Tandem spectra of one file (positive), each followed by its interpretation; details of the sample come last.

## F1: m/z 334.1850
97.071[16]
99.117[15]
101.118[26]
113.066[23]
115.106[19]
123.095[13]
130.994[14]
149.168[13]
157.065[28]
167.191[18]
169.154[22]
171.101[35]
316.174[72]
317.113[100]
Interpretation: Ion formula C15H28NO7+; adduct and structure open. This scan alone may not settle the call. Observed at 202 s.

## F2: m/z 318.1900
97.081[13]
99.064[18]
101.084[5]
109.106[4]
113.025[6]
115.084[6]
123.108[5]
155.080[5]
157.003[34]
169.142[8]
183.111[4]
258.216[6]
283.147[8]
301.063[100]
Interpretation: Ion formula C15H28NO6+; adduct and structure open. This scan alone may not settle the call. Much of the strong signal is not assigned to this ion. Observed at 203 s.

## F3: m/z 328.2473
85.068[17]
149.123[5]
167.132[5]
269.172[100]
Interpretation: Ion formula probably C18H34NO4+. Observed at 204 s.

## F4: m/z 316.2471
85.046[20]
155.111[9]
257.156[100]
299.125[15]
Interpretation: Ion formula probably C17H34NO4+. This scan alone may not settle the call. Observed at 206 s.

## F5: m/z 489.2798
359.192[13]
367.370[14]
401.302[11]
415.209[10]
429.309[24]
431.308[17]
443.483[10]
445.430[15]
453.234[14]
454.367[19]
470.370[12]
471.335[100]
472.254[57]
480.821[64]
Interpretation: Ion formula probably C26H42NaO7+. This scan alone may not settle the call. Observed at 207 s.

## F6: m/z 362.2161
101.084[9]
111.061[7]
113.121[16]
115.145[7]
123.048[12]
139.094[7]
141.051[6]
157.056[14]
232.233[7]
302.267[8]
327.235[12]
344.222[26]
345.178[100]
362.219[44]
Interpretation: Ion formula C17H32NO7+; adduct and structure open. This scan alone may not settle the call. Observed at 211 s.

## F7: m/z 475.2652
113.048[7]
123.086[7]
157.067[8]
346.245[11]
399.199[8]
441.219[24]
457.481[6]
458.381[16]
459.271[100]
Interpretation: Ion formula probably C25H40NaO7+. Observed at 216 s.

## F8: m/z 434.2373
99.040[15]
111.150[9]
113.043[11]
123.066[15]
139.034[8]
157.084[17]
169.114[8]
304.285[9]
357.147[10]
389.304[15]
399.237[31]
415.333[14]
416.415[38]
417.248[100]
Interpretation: Ion formula probably C20H36NO9+. This scan alone may not settle the call. Much of the strong signal is not assigned to this ion. Observed at 220 s.

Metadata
Organism or sample type: Homo sapiens
Instrument: LTQ Velos ETD
Study design: Plasma lipidomics (LC-MS/MS) of people in a rare undiagnosed disease network, their relatives and a reference population without known metabolic disease. The design supports comparing patient and family samples against reference individuals, with blanks and NIST plasma QCs monitoring data quality.
Method: LC-MS/MS lipidomics positive mode
Clinical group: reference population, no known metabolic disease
Material: blood plasma
Study: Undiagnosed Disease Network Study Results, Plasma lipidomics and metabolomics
